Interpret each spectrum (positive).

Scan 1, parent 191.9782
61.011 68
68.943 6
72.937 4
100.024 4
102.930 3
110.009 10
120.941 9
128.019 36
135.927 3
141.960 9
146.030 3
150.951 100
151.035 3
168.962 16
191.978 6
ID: Likely inorganic or metal-containing ion. tR 14.1 min.

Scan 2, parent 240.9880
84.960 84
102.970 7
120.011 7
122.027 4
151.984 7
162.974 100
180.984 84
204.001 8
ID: Likely inorganic or metal-containing ion. tR 14.1 min.

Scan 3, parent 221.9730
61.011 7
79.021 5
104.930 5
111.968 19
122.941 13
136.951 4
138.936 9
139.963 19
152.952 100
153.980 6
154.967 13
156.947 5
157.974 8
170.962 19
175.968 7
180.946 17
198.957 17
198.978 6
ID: Likely inorganic or metal-containing ion. tR 14.1 min.

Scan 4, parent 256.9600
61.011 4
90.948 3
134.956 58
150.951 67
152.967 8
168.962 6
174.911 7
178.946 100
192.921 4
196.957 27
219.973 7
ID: Likely inorganic or metal-containing ion. tR 14.1 min.

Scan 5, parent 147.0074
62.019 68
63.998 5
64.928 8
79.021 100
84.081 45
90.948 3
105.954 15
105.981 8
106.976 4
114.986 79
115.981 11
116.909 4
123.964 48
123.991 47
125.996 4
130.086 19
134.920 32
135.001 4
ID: No confident match or formula. tR 14.1 min.

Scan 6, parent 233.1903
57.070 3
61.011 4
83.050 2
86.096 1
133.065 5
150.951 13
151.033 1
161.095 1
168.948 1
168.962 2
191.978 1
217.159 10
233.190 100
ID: Best ion formula, uncertain: C16H25O+. The call may need more than this one scan. tR 11.4 min.
Assigned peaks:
233.190 C16H25O+ (precursor)
217.159 C15H21O+ loss of CH4
161.095 C11H13O+ loss of C5H12
133.065 C9H9O+
83.050 C5H7O+
57.070 C4H9+
Structure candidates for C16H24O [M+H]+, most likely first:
0.12 1-(3,5-ditert-butylphenyl)ethanone, CC(=O)c1cc(C(C)(C)C)cc(C(C)(C)C)c1
0.08 2,6-ditert-butyl-4-ethenylphenol, C=Cc1cc(C(C)(C)C)c(O)c(C(C)(C)C)c1
0.80 not listed

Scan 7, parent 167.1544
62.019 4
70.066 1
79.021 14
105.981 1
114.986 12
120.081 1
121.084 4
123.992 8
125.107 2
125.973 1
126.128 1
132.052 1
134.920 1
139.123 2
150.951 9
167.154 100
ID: Best ion formula, uncertain: C10H19N2+. The call may need more than this one scan. tR 11.4 min.

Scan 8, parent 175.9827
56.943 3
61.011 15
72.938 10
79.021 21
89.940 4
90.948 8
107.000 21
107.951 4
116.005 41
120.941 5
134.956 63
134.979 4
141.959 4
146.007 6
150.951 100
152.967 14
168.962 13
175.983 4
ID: Likely inorganic or metal-containing ion. tR 14.1 min.

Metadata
Sample origin: Bacteroides thetaiotaomicron
Instrument: Q Exactive
Preparation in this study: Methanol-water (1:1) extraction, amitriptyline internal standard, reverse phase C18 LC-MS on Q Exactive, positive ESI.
Run details: dose: 100 uL; setting: anaerobic; time: 6 h; treatment: reference chemical mix; method: C18 reverse phase, positive ESI, Q Exactive; material: culture supernatant; extract: methanol-water (1:1); strain: VPI-5482; medium: diluted BHI
Data set: Bacteroides thetaiotaomicron
